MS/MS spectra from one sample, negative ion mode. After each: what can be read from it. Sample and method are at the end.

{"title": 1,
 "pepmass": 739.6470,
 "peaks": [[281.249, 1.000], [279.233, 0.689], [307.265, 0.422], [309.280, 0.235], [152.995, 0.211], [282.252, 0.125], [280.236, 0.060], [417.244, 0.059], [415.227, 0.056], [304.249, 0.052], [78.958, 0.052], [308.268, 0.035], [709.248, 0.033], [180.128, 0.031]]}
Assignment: Ranked ion formulas (unconfirmed): C45H87O7- 0.92. If C45H87O7-: peaks explained: 309.280 C20H37O2-, 307.265 C20H35O2-, 281.249 C18H33O2-, 279.233 C18H31O2-. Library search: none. RT 550 s. Energy setting: 30.

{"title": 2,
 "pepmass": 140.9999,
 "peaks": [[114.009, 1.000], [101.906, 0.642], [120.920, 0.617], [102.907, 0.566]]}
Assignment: Likely inorganic or metal-containing ion. Estimated probability 0.65. The spectrum may be mixed. RT 47 s. Energy setting: 30.

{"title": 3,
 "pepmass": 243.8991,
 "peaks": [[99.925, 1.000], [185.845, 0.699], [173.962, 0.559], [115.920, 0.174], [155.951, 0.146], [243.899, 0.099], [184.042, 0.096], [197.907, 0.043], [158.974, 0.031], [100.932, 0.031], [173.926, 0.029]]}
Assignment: Likely inorganic or metal-containing ion. Estimated probability 0.65. The spectrum may be mixed. RT 23 s. Energy setting: 30.

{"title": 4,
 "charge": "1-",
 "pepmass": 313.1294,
 "peaks": [[149.060, 1.000, "C9H9O2-"], [105.070, 0.060], [163.061, 0.035]]}
Assignment: Tentative composition C15H21O7-. Estimated probability 0.53. RT 27 s. Energy setting: 30.

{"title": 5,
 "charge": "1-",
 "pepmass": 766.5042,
 "peaks": [[375.231, 1.000, "C19H36O5P-"], [679.472, 0.430], [239.238, 0.424, "C16H31O-"], [78.958, 0.352], [393.242, 0.245, "C19H38O6P-"], [766.509, 0.109, "precursor"], [213.976, 0.039], [213.951, 0.038], [152.995, 0.036]]}
Assignment: A weak lead: PS O-36:5, C42H74NO9P, [M-H]-. Estimated probability 0.58. RT 251 s. Energy setting: 30.

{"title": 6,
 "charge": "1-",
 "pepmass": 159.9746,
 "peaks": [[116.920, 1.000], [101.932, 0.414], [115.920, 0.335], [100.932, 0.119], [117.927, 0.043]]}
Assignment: Likely inorganic or metal-containing ion. Estimated probability 0.80. RT 176 s. Energy setting: 30.

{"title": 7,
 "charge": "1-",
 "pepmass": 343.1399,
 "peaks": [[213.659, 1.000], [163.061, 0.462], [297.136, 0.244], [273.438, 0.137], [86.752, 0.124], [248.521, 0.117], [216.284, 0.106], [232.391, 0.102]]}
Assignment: Ion formula C16H23O8-; adduct and structure open. This ion alone may not settle the call. Some main peaks are unassigned, so the spectrum may be mixed. RT 31 s. Energy setting: 30.

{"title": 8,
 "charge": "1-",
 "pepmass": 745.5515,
 "peaks": [[685.530, 1.000, "C38H74N2O6P- loss of C2H4O2"], [279.233, 0.608, "C18H31O2-"], [168.042, 0.479, "C4H11NO4P-"], [78.958, 0.438], [281.249, 0.428, "C18H33O2-"], [255.233, 0.236, "C16H31O2-"], [253.217, 0.171, "C16H29O2-"], [152.995, 0.094], [171.006, 0.028]]}
Assignment: Probably SM 34:2;O2, C39H77N2O6P, as [M+HCOO]-. Estimated probability 0.72. The spectrum may be mixed. RT 248 s. Energy setting: 30.

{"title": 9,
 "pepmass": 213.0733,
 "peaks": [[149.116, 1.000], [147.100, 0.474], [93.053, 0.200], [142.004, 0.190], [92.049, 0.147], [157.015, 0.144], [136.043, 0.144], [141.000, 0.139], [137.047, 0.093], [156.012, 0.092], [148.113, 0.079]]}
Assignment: No confident formula. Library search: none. The spectrum may be mixed. RT 569 s. Energy setting: 30.

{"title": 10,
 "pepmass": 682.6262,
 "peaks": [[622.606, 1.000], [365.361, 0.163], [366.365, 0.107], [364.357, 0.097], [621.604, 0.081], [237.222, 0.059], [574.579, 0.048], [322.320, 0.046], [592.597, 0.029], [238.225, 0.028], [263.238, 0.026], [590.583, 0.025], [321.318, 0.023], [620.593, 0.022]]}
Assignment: Ranked ion formulas (unconfirmed): C44H80N3O2- 0.10. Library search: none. The spectrum may be mixed. RT 448 s. Energy setting: 30.

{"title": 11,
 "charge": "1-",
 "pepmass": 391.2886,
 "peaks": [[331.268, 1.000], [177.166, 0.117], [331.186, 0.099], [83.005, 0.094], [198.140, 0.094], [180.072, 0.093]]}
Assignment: Ranked ion formulas (unconfirmed): C21H43O4S- 0.09. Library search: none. RT 675 s. Energy setting: 30.

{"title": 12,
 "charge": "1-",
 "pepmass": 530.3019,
 "peaks": [[255.233, 1.000, "C16H31O2-"], [480.309, 0.670], [224.070, 0.096], [480.381, 0.033], [78.958, 0.024], [242.080, 0.023]]}
Assignment: Probably LPC 16:0, C24H50NO7P, as [M+Cl]-. Estimated probability 0.84. RT 81 s. Energy setting: 30.

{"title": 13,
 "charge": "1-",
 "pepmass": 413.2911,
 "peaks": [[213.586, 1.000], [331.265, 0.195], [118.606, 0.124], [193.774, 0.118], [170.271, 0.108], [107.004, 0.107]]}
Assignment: Tentative composition C23H41O6-. Some main peaks are unassigned, so the spectrum may be mixed. RT 120 s. Energy setting: 30.

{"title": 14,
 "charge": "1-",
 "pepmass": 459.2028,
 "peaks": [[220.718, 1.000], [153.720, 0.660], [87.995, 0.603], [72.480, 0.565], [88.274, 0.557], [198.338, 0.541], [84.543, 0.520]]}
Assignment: Tentative composition C25H31O8-. This scan alone may not settle the call. Some main peaks are unassigned, so the spectrum may be mixed. RT 48 s. Energy setting: 30.

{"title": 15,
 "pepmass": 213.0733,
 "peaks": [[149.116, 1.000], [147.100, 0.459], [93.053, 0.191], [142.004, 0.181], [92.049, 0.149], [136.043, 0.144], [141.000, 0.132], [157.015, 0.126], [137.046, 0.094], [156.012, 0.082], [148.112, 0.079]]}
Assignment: No confident formula. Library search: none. The spectrum may be mixed. RT 492 s. Energy setting: 30.

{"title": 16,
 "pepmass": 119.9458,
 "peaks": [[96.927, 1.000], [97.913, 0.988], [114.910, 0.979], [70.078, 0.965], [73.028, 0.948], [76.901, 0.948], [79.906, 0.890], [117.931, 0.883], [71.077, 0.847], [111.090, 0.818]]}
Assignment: Likely inorganic or metal-containing ion. Estimated probability 0.65. RT 647 s. Energy setting: 30.

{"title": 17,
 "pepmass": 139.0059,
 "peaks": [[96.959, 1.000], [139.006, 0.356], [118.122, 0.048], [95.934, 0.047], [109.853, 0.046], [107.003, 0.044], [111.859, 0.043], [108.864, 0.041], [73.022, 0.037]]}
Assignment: Likely inorganic or metal-containing ion. Estimated probability 0.65. RT 421 s. Energy setting: 30.

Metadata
Organism or sample type: Homo sapiens
Mass spectrometer: Thermo Q Exactive HF hybrid Orbitrap
Preparation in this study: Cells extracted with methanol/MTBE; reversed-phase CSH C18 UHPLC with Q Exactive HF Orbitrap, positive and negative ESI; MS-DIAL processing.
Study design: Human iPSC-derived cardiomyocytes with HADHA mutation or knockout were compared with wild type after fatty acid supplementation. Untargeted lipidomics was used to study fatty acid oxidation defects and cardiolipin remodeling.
Genotype: HADHA mutant
Time: 12 days
Material: iPSC-derived cardiomyocytes
Method: reversed phase C18, negative mode
Treatment: fatty acid supplementation
Mass range: lowmz
Project: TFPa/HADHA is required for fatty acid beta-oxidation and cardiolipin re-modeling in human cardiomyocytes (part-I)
